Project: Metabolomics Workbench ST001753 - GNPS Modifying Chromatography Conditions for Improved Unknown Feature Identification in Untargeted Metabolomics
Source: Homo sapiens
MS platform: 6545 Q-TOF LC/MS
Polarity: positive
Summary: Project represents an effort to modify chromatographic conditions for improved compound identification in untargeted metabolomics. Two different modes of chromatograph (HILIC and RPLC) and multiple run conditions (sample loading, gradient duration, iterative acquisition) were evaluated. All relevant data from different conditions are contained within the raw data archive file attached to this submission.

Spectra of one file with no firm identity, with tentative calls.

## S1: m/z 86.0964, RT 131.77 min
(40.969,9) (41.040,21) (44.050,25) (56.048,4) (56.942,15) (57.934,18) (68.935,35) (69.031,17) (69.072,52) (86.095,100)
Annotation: C5H12N+; most likely C5H11N as [M+H]+. No structure assigned.

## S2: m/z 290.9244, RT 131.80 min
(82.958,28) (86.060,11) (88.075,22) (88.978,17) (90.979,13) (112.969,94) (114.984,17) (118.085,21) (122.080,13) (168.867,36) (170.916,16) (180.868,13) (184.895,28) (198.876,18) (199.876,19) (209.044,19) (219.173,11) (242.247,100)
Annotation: Small ions: 88.075 C4H10NO+, 86.060 C4H8NO+.

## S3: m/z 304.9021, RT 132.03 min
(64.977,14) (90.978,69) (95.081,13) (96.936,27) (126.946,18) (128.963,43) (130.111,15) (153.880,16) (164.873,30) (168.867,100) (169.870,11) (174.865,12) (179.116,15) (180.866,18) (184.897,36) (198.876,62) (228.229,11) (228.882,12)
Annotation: Reads as inorganic or metal-containing ion.

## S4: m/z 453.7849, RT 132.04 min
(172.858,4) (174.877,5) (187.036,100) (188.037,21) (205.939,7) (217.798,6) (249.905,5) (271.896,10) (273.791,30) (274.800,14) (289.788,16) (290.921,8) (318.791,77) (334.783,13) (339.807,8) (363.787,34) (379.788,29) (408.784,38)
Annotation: Reads as inorganic or metal-containing ion.

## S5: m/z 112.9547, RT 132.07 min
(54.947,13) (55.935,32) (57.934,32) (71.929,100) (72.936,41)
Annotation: Reads as inorganic or metal-containing ion.

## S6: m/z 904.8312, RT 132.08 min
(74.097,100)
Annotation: Ion formula probably C57H110NO6+.

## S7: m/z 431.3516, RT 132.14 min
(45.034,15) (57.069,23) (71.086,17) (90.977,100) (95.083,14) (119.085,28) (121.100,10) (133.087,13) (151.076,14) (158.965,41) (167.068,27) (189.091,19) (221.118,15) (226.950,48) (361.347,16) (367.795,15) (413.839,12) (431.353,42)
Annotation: Small ions: 71.086 C5H11+, 57.069 C4H9+, 45.034 C2H5O+.

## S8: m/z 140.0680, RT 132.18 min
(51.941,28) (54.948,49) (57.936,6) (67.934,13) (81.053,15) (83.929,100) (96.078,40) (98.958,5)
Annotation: Reads as inorganic or metal-containing ion.

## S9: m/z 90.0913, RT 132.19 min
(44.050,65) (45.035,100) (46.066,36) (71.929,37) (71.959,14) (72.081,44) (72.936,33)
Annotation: C4H12NO+; most likely C4H11NO as [M+H]+. No structure assigned. Some main peaks are unassigned, so the spectrum may be mixed.

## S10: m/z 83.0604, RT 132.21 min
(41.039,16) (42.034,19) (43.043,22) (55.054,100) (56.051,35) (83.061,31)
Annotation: C4H7N2+; most likely C4H6N2 as [M+H]+. No structure assigned.

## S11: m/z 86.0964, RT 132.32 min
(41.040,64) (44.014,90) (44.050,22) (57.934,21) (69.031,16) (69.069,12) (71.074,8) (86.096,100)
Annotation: C5H12N+; most likely C5H11N as [M+H]+. No structure assigned.

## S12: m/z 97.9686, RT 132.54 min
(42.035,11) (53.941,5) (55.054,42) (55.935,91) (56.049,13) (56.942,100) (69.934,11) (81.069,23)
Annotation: Reads as inorganic or metal-containing ion.

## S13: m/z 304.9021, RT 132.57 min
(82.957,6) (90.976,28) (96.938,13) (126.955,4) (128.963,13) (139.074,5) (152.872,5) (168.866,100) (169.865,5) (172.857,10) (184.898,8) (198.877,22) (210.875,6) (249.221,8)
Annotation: Reads as inorganic or metal-containing ion.

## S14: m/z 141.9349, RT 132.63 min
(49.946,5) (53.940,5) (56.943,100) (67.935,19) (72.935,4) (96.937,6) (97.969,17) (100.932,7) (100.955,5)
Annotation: Reads as inorganic or metal-containing ion.

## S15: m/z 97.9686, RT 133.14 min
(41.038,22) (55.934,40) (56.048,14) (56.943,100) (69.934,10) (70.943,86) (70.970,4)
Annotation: Reads as inorganic or metal-containing ion.

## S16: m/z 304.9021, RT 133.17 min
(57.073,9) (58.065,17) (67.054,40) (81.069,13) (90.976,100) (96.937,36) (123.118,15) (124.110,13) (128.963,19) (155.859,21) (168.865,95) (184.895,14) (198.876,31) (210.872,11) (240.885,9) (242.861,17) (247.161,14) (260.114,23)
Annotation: Reads as inorganic or metal-containing ion. A better scan would help confirm this.

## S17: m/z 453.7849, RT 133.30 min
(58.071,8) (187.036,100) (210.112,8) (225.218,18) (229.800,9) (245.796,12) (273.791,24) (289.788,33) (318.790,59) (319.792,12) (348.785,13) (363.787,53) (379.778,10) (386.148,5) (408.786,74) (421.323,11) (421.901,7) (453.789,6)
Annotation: Reads as inorganic or metal-containing ion.

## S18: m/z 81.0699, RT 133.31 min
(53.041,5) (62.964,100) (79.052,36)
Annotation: Ion formula probably C6H9+. A better scan would help confirm this. Some main peaks are unassigned, so the spectrum may be mixed.

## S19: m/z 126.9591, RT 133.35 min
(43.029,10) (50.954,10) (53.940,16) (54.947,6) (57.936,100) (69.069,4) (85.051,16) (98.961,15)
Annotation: Reads as inorganic or metal-containing ion.

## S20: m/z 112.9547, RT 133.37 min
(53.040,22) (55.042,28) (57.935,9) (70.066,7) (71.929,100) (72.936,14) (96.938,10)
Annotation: Reads as inorganic or metal-containing ion.

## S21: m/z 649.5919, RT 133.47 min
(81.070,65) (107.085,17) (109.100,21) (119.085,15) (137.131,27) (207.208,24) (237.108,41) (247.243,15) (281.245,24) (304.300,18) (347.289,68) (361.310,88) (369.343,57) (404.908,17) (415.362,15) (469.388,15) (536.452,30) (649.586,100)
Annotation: Small ions: 119.085 C9H11+, 107.085 C8H11+, 81.070 C6H9+.

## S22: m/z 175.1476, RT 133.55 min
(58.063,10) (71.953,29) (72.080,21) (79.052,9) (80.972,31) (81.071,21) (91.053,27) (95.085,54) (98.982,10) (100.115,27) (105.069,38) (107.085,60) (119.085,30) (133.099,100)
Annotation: The ion is C13H19+. Some main peaks are unassigned, so the spectrum may be mixed.

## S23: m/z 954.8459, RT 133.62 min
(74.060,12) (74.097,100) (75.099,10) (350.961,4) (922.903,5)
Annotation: Small ions: 74.097 C4H12N+, 74.060 C3H8NO+.

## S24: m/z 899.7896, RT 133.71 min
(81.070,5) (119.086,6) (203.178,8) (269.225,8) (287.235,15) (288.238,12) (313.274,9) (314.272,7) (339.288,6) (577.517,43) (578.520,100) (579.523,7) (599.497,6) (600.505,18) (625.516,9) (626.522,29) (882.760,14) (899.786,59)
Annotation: Neutral losses: NH3 to 882.760. Small ions: 119.086 C9H11+, 81.070 C6H9+.

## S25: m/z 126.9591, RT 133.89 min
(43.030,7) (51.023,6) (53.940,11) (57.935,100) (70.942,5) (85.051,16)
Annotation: Reads as inorganic or metal-containing ion.
